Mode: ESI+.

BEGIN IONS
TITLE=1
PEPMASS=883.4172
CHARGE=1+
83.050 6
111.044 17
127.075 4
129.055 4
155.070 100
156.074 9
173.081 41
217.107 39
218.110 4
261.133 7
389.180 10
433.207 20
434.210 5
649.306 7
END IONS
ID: Ion formula probably C40H67O21+. Confidence 0.54. RT = 284 s.
Peaks:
  649.306: C30H49O15+
  261.133: C12H21O6+
  217.107: C10H17O5+
  173.081: C8H13O4+
  111.044: C6H7O2+
  83.050: C5H7O+

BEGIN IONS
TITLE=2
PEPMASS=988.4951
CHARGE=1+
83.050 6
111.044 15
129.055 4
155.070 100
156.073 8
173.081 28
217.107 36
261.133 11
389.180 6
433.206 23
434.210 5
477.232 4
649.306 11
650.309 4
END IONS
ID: C44H78NO23+; most likely C44H74O23 as [M+NH4]+. No structure assigned. Confidence 0.78. RT = 285 s.
Peaks:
  649.306: C30H49O15+
  261.133: C12H21O6+
  217.107: C10H17O5+
  173.081: C8H13O4+
  129.055: C6H9O3+
  111.044: C6H7O2+
  83.050: C5H7O+

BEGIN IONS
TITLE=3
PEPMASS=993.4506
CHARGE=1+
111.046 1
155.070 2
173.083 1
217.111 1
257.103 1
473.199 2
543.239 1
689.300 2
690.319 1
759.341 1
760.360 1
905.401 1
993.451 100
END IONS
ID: C44H74NaO23+; most likely C44H74O23 as [M+Na]+. No structure assigned. Another ion of the same compound would help confirm this. Confidence 0.72. RT = 286 s.
Peaks:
  993.451: precursor
  173.083: C8H13O4+
  111.046: C6H7O2+

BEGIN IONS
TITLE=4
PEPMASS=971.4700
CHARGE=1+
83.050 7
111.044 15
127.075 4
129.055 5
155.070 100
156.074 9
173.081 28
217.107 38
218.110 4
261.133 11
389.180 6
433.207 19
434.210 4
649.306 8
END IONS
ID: Ion formula probably C44H75O23+. Another ion of the same compound would help confirm this. Confidence 0.85. RT = 286 s.
Peaks:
  649.306: C30H49O15+
  261.133: C12H21O6+
  217.107: C10H17O5+
  173.081: C8H13O4+
  129.055: C6H9O3+
  127.075: C7H11O2+
  111.044: C6H7O2+
  83.050: C5H7O+

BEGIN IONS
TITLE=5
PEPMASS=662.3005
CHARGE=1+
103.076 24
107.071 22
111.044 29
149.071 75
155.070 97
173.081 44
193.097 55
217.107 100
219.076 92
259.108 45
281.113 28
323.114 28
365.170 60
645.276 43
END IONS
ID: Ion formula probably C31H44N5O11+. Confidence 0.63. RT = 286 s.
Peaks:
  645.276: C31H41N4O11+ loss of NH3
  219.076: C11H11N2O3+
  193.097: C10H13N2O2+
  149.071: C8H9N2O+
  111.044: C6H7O2+
  107.071: C4H11O3+
  103.076: C5H11O2+

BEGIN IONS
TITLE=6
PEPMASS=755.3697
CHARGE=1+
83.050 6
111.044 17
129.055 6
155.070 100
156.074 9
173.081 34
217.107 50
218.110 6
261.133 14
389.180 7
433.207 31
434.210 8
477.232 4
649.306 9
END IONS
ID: C34H59O18+; most likely C34H58O18 as [M+H]+. No structure assigned. Confidence 0.72. RT = 286 s.
Peaks:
  649.306: C30H49O15+
  433.207: C20H33O10+
  261.133: C12H21O6+
  217.107: C10H17O5+
  173.081: C8H13O4+
  129.055: C6H9O3+
  111.044: C6H7O2+
  83.050: C5H7O+

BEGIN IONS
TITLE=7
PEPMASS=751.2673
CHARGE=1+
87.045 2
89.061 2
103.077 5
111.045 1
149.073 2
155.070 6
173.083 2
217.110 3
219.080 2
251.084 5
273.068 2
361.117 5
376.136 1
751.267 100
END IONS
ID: Low-mass fragments fit 89.061 C4H9O2+, 87.045 C4H7O2+. Commonly read as 89.061 (polyethylene glycol unit), though other structures fit. RT = 289 s

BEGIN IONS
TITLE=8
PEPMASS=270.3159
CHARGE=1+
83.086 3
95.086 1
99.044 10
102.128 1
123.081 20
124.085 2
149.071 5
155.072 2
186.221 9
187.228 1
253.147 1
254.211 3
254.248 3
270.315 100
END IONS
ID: Ion formula probably C18H40N+. RT = 289 s

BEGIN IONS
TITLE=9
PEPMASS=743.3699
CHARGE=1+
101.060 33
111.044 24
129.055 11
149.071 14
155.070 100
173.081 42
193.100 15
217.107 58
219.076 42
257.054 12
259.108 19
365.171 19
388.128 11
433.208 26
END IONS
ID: Not annotated. RT = 289 s

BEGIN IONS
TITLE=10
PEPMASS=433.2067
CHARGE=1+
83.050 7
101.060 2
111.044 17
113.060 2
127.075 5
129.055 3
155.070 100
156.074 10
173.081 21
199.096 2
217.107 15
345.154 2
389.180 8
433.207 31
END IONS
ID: [M+H]+ of C20H32O10; best candidate, uncertain: 1,4,7,14,17,20-hexaoxacyclohexacosane-8,13,21,26-tetrone, O=C1CCCCC(=O)OCCOCCOC(=O)CCCCC(=O)OCCOCCO1. Likely class: Carboxylic acids and derivatives. Confidence 0.67. RT = 289 s.
Peaks:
  433.207: precursor
  389.180: C18H29O9+ loss of C2H4O
  217.107: C10H17O5+
  173.081: C8H13O4+
  127.075: C7H11O2+
  111.044: C6H7O2+
  83.050: C5H7O+
Structure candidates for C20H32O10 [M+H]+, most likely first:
  1,4,7,14,17,20-hexaoxacyclohexacosane-8,13,21,26-tetrone, O=C1CCCCC(=O)OCCOCCOC(=O)CCCCC(=O)OCCOCCO1 (0.67)
  other (0.33)

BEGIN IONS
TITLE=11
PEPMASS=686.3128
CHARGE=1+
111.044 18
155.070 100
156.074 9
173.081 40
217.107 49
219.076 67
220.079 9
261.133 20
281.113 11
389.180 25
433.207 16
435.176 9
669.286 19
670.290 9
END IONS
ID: Losses from the precursor: NH3 to 669.286. RT = 290 s

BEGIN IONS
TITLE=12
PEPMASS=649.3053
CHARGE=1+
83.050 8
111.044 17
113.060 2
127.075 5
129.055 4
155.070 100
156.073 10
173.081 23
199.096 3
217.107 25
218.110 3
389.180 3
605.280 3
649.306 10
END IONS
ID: Ion formula probably C30H49O15+. Confidence 0.66. RT = 290 s.
Peaks:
  649.306: precursor
  217.107: C10H17O5+
  173.081: C8H13O4+
  129.055: C6H9O3+
  127.075: C7H11O2+
  111.044: C6H7O2+
  83.050: C5H7O+
Structure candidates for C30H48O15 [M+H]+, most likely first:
  O=C1CCCCC(=O)OCCOCCOC(=O)CCCCC(=O)OCCOCCOC(=O)CCCCC(=O)OCCOCCO1 (in silico) (0.22)
  other (0.78)

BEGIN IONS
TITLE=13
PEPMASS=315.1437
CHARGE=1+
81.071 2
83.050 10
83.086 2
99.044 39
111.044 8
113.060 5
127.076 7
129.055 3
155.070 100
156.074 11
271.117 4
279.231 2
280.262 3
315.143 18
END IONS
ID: Candidate ion formulas, none certain: C15H23O7+ 0.38. RT = 290 s

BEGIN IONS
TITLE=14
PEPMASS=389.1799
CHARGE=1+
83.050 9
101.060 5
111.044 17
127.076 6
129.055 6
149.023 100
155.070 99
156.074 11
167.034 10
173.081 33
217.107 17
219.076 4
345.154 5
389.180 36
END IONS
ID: [M+H]+ of C18H28O9; best candidate, uncertain: 1,4,7,14,17-pentaoxacyclotricosane-8,13,18,23-tetrone, O=C1CCCCC(=O)OCCOC(=O)CCCCC(=O)OCCOCCO1. Confidence 0.65. RT = 291 s.
Peaks:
  389.180: precursor
  345.154: C16H25O8+ loss of C2H4O
  217.107: C10H17O5+
  173.081: C8H13O4+
  167.034: C8H7O4+
  149.023: C8H5O3+
  129.055: C6H9O3+
  127.076: C7H11O2+
  111.044: C6H7O2+
  101.060: C5H9O2+
  83.050: C5H7O+
Structure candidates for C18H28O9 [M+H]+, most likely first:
  1,4,7,14,17-pentaoxacyclotricosane-8,13,18,23-tetrone, O=C1CCCCC(=O)OCCOC(=O)CCCCC(=O)OCCOCCO1 (0.65)
  other (0.35)

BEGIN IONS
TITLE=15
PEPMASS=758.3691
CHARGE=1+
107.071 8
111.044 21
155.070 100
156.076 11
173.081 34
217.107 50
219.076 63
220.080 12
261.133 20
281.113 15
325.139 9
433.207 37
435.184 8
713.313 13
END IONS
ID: Losses from the precursor: C2H7N to 713.313. RT = 292 s

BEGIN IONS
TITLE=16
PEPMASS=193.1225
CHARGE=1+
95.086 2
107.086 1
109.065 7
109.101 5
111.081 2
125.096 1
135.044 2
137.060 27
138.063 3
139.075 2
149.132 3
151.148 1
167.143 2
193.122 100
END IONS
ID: C12H17O2+; most likely C12H16O2 as [M+H]+. No structure assigned. Confidence 0.75. RT = 297 s.
Peaks:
  193.122: precursor
  149.132: C11H17+ loss of CO2
  139.075: C8H11O2+ loss of C4H6
  137.060: C8H9O2+ loss of C4H8
  135.044: C8H7O2+ loss of C4H10
  125.096: C8H13O+ loss of C4H4O
  111.081: C7H11O+ loss of C5H6O
  109.101: C8H13+ loss of C4H4O2
  109.065: C7H9O+ loss of C5H8O
  95.086: C7H11+ loss of C5H6O2

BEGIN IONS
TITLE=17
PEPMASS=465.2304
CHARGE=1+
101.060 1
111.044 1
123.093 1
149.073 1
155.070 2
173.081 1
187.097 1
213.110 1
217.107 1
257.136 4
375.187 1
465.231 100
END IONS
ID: C21H37O11+; most likely C21H36O11 as [M+H]+. No structure assigned. This scan alone may not settle the call. Confidence 0.78. RT = 297 s.
Peaks:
  465.231: precursor
  375.187: C14H31O11+ loss of C7H6
  217.107: C10H17O5+
  187.097: C9H15O4+
  173.081: C8H13O4+
  111.044: C6H7O2+
  101.060: C5H9O2+

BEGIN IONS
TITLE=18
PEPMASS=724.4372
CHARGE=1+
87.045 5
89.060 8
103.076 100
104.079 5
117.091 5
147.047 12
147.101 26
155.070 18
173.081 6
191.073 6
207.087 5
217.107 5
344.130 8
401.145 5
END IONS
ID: Low-mass fragments fit 89.060 C4H9O2+, 87.045 C4H7O2+. RT = 300 s

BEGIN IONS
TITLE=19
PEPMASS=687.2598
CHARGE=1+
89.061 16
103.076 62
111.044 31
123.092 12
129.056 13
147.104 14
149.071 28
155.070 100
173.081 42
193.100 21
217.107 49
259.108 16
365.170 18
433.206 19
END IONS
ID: C30H48KO15+; most likely C30H48O15 as [M+K]+. No structure assigned. Another ion of the same compound would help confirm this. Confidence 0.75. RT = 300 s.
Peaks:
  433.206: C20H33O10+
  259.108: C14H20KO2+
  217.107: C10H17O5+
  173.081: C8H13O4+
  147.104: C7H15O3+
  129.056: C6H9O3+
  111.044: C6H7O2+
  103.076: C5H11O2+
  89.061: C4H9O2+

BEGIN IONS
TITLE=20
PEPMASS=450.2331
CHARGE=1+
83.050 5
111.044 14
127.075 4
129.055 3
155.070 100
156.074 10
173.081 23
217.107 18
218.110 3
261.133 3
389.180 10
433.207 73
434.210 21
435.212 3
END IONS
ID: [M+NH4]+ of C20H32O10, probably 1,4,7,14,17,20-hexaoxacyclohexacosane-8,13,21,26-tetrone, O=C1CCCCC(=O)OCCOCCOC(=O)CCCCC(=O)OCCOCCO1. Confidence 0.74. RT = 300 s.
Peaks:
  433.207: C20H33O10+ loss of NH3
  389.180: C18H29O9+ loss of C2H7NO
  217.107: C10H17O5+
  173.081: C8H13O4+
  111.044: C6H7O2+
  83.050: C5H7O+
Structure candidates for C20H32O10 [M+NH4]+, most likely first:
  1,4,7,14,17,20-hexaoxacyclohexacosane-8,13,21,26-tetrone, O=C1CCCCC(=O)OCCOCCOC(=O)CCCCC(=O)OCCOCCO1 (0.74)
  other (0.26)

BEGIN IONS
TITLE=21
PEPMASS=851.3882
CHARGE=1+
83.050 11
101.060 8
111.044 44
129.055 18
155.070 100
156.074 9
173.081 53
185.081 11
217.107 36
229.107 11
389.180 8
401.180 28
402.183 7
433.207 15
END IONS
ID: Ion formula probably C39H63O20+. Confidence 0.69. RT = 301 s.
Peaks:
  229.107: C11H17O5+
  217.107: C10H17O5+
  185.081: C9H13O4+
  173.081: C8H13O4+
  129.055: C6H9O3+
  111.044: C6H7O2+
  101.060: C5H9O2+
  83.050: C5H7O+

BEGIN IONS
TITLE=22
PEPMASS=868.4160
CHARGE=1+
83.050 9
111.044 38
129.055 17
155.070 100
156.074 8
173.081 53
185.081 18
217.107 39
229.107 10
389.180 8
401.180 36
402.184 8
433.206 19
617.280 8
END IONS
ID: Ion formula probably C39H66NO20+. Confidence 0.85. RT = 302 s.
Peaks:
  617.280: C29H45O14+
  229.107: C11H17O5+
  217.107: C10H17O5+
  185.081: C9H13O4+
  173.081: C8H13O4+
  129.055: C6H9O3+
  111.044: C6H7O2+
  83.050: C5H7O+

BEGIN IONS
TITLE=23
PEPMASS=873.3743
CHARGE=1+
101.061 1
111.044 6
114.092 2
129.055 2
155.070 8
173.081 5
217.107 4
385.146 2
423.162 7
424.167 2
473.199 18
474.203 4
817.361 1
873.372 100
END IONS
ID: Ion formula probably C39H62NaO20+. Another ion of the same compound would help confirm this. Confidence 0.82. RT = 303 s.
Peaks:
  873.372: precursor
  817.361: C38H57O19+ loss of CH5NaO
  111.044: C6H7O2+
  101.061: C5H9O2+

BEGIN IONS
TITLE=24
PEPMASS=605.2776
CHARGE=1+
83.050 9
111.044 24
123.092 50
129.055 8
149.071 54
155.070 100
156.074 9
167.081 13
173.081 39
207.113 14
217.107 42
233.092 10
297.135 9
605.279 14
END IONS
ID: Ion formula probably C28H45O14+. This scan alone may not settle the call. Confidence 0.70. RT = 303 s.
Peaks:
  605.279: precursor
  297.135: C15H21O6+
  217.107: C10H17O5+
  173.081: C8H13O4+
  129.055: C6H9O3+
  111.044: C6H7O2+
  83.050: C5H7O+

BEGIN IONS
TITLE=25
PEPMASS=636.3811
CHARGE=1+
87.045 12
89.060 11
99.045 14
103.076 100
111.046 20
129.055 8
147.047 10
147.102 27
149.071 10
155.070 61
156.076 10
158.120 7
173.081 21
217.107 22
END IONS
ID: Low-mass fragments fit 158.120 C8H16NO2+, 89.060 C4H9O2+, 87.045 C4H7O2+. RT = 303 s

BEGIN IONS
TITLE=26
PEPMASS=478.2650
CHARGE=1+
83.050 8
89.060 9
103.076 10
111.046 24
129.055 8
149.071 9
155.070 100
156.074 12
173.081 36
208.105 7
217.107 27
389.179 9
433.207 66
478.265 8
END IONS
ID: C22H40NO10+; most likely C22H36O10 as [M+NH4]+. No structure assigned. This scan alone may not settle the call. Confidence 0.72. RT = 304 s.
Peaks:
  478.265: precursor
  433.207: C20H33O10+ loss of C2H7N
  389.179: C18H29O9+ loss of C4H11NO
  217.107: C10H17O5+
  173.081: C8H13O4+
  129.055: C6H9O3+
  111.046: C6H7O2+
  103.076: C5H11O2+
  89.060: C4H9O2+
  83.050: C5H7O+

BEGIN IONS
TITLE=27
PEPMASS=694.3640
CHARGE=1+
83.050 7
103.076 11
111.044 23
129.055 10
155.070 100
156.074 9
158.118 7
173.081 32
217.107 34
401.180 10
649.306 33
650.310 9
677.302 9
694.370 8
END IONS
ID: Losses from the precursor: C2H7N to 649.306. Candidate ion formulas, none certain: C32H56NO15+ 0.28. RT = 304 s

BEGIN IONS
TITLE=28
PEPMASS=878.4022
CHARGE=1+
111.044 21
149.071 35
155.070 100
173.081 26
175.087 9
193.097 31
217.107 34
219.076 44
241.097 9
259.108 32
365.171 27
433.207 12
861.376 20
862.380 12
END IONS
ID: Ion formula probably C41H60N5O16+. Confidence 0.58. RT = 308 s.
Peaks:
  862.380: C40H56N5O16+ loss of CH4
  861.376: C41H57N4O16+ loss of NH3
  219.076: C11H11N2O3+
  193.097: C10H13N2O2+
  175.087: C10H11N2O+
  149.071: C8H9N2O+
  111.044: C6H7O2+

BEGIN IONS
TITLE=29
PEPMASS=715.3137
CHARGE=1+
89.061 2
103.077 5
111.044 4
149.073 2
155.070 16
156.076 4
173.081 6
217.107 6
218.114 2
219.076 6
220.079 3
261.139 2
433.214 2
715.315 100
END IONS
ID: C32H52NaO16+; most likely C32H52O16 as [M+Na]+. No structure assigned. Likely class: Carboxylic acids and derivatives. Another ion of the same compound would help confirm this. Confidence 0.90. RT = 308 s.
Peaks:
  715.315: precursor
  433.214: C20H33O10+
  111.044: C6H7O2+
  103.077: C5H11O2+
  89.061: C4H9O2+

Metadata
Organism or sample type: Homo sapiens
Mass spectrometer: Q Exactive
Preparation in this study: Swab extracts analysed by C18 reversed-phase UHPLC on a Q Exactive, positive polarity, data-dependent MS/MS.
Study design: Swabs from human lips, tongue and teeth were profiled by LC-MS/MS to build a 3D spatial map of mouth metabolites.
Material: mouth swab
Method: C18 RP-UHPLC, Q Exactive, positive mode
Project: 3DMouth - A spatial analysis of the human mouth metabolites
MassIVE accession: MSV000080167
